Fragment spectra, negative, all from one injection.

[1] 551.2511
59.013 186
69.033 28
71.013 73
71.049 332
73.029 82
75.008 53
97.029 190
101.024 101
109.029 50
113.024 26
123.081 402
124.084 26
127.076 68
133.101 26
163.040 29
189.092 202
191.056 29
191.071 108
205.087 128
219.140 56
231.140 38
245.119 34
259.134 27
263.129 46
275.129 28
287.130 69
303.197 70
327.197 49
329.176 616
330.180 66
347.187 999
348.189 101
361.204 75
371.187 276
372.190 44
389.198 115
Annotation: Ion C28H39O11-, likely [M-H]- of C28H40O11; structure open. Collision energy 27.5.
Peak formulas, by exact mass: 123.081: C8H11O-; 189.092: C12H13O2-; 191.071: C11H11O3-; 205.087: C12H13O3-; 219.140: C14H19O2-; 263.129: C15H19O4-; 287.130: C17H19O4-; 303.197: C19H27O3-; 327.197: C21H27O3-; 329.176: C20H25O4-; 347.187: C20H27O5-; 361.204: C21H29O5-; 371.187: C22H27O5-; 389.198: C22H29O6-

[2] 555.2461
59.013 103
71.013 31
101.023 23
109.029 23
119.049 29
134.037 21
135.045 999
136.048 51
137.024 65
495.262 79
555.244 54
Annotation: Formula candidates: C28H35N4O8-, score 0.12. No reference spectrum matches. Collision energy 27.5.

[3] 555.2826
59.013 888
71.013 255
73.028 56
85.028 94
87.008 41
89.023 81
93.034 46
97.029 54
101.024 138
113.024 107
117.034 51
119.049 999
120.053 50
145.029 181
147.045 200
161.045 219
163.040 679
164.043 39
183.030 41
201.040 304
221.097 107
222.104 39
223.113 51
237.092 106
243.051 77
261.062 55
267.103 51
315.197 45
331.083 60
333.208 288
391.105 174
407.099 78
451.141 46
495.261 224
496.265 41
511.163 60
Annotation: Formula candidates: C29H39N4O7-, score 0.12. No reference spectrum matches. Collision energy 27.5.

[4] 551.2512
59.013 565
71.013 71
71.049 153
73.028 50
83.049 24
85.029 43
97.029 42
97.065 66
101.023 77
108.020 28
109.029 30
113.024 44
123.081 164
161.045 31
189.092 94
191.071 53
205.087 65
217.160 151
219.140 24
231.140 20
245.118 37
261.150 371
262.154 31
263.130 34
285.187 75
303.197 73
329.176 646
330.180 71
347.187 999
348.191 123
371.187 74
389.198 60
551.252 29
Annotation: Ion C28H39O11-, likely [M-H]- of C28H40O11; structure open. Collision energy 27.5.
Peak formulas, by exact mass: 189.092: C12H13O2-; 191.071: C11H11O3-; 205.087: C12H13O3-; 217.160: C15H21O-; 261.150: C16H21O3-; 285.187: C19H25O2-; 303.197: C19H27O3-; 329.176: C20H25O4-; 347.187: C20H27O5-; 371.187: C22H27O5-; 389.198: C22H29O6-; 551.252: C28H39O11- (precursor)

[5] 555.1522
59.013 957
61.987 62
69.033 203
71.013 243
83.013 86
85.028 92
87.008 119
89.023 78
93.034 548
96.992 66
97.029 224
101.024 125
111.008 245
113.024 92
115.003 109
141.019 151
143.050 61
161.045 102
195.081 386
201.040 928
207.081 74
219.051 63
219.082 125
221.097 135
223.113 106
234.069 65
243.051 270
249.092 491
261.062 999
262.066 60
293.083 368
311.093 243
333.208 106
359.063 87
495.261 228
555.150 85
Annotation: Tentative composition C28H27O12-. Collision energy 27.5.
Peak formulas, by exact mass: 141.019: C6H5O4-; 143.050: C10H7O-; 161.045: C6H9O5-; 195.081: C14H11O-; 201.040: C8H9O6-; 207.081: C15H11O-; 219.051: C8H11O7-; 219.082: C16H11O-; 221.097: C16H13O-; 223.113: C16H15O-; 243.051: C10H11O7-; 249.092: C17H13O2-; 261.062: C10H13O8-; 293.083: C18H13O4-; 311.093: C18H15O5-; 359.063: C14H15O11-; 555.150: C28H27O12- (precursor)

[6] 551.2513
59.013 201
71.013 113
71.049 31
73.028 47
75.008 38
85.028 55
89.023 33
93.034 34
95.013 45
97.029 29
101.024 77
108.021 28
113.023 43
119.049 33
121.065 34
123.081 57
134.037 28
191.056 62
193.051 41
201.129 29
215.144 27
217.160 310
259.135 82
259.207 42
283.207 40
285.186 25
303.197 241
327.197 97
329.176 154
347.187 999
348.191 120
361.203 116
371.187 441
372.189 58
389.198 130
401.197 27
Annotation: Ion C28H39O11-, likely [M-H]- of C28H40O11; structure open. Collision energy 27.5.
Peak formulas, by exact mass: 123.081: C8H11O-; 191.056: C7H11O6-; 193.051: C10H9O4-; 217.160: C15H21O-; 259.135: C16H19O3-; 259.207: C18H27O-; 283.207: C20H27O-; 303.197: C19H27O3-; 327.197: C21H27O3-; 329.176: C20H25O4-; 347.187: C20H27O5-; 361.203: C21H29O5-; 371.187: C22H27O5-; 389.198: C22H29O6-

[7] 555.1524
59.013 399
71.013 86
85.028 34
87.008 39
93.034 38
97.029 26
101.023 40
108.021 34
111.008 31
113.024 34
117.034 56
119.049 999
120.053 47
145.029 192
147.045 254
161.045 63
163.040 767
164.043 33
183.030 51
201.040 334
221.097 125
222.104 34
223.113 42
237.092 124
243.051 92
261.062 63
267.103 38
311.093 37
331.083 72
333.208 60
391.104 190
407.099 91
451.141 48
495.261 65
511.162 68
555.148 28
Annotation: Formula candidates: C29H23N4O8-, score 0.12. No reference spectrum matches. Collision energy 27.5.

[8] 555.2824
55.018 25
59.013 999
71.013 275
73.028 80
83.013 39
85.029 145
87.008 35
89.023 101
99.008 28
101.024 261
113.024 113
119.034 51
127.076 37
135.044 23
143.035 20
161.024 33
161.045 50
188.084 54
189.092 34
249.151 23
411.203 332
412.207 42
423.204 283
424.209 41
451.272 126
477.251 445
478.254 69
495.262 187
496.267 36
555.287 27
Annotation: Precursor loses C2H4O2 to 495.262. Formula candidates: C29H39N4O7-, score 0.14. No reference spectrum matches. Collision energy 27.5.

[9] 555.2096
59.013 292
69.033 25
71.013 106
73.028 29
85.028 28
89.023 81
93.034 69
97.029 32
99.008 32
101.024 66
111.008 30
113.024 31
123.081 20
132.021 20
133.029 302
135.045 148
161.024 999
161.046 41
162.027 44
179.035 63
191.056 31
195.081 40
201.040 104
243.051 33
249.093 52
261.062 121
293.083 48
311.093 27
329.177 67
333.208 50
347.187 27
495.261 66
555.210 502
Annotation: Formula candidates: C27H31N4O9-, score 0.14. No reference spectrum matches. Collision energy 27.5.

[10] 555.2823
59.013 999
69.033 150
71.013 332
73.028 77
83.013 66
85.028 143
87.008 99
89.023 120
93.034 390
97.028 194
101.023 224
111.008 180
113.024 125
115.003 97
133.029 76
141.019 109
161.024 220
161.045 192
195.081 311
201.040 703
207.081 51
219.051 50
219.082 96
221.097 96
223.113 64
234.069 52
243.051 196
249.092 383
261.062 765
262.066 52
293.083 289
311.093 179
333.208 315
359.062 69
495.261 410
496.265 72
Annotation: Tentative composition C25H47O11S-. The call may need more than this one scan. Collision energy 27.5.

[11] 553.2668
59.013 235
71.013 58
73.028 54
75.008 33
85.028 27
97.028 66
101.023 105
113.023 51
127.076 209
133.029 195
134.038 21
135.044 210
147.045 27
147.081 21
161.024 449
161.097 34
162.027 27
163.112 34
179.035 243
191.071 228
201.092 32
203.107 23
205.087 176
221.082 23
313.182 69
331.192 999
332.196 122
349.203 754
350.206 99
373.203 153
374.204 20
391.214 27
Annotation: Ion C28H41O11-, likely [M-H]- of C28H42O11; structure open. Collision energy 27.5.
Peak formulas, by exact mass: 135.044: C8H7O2-; 161.024: C9H5O3-; 179.035: C9H7O4-; 191.071: C11H11O3-; 205.087: C12H13O3-; 313.182: C20H25O3-; 331.192: C20H27O4-; 349.203: C20H29O5-; 373.203: C22H29O5-

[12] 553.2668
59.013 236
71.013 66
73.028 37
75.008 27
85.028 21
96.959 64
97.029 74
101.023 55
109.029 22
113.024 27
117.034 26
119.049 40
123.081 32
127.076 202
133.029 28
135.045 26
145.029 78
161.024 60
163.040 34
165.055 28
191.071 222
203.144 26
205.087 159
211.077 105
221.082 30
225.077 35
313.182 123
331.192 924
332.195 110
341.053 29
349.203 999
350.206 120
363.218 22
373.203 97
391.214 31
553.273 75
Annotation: Ion C28H41O11-, likely [M-H]- of C28H42O11; structure open. Collision energy 27.5.
Peak formulas, by exact mass: 145.029: C9H5O2-; 161.024: C9H5O3-; 191.071: C11H11O3-; 205.087: C12H13O3-; 211.077: C14H11O2-; 313.182: C20H25O3-; 331.192: C20H27O4-; 349.203: C20H29O5-; 373.203: C22H29O5-; 553.273: C28H41O11- (precursor)

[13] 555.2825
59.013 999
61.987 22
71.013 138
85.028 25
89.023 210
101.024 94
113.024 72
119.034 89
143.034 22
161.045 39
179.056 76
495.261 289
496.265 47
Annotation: Precursor loses C2H4O2 to 495.261. Formula candidates: C29H39N4O7-, score 0.13. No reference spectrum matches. Collision energy 27.5.

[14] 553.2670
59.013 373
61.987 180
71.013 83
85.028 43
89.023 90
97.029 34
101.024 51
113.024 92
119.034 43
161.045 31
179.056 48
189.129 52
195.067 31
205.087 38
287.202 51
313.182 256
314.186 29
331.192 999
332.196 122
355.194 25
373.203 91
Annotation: Formula candidates: C29H37N4O7-, score 0.11. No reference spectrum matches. Collision energy 27.5.

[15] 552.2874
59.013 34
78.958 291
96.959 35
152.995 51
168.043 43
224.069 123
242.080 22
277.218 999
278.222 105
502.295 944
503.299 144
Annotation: Tentatively the lipid LPC 18:3 (C26H48NO7P, [M+Cl]-). Collision energy 27.5.

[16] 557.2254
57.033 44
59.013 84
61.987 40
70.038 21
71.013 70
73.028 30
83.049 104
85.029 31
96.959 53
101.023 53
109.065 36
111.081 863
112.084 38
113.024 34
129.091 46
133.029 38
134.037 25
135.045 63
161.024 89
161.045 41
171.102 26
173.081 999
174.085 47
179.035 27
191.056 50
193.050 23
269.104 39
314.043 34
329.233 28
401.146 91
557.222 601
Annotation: Formula candidates: C27H33N4O9-, score 0.10. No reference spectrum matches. Collision energy 27.5.

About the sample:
Study organism: Solidago canadensis
Acquired on: Q Exactive
Title: Reference metabolome of Solidago canadensis, several tissues, redundant spectra removed
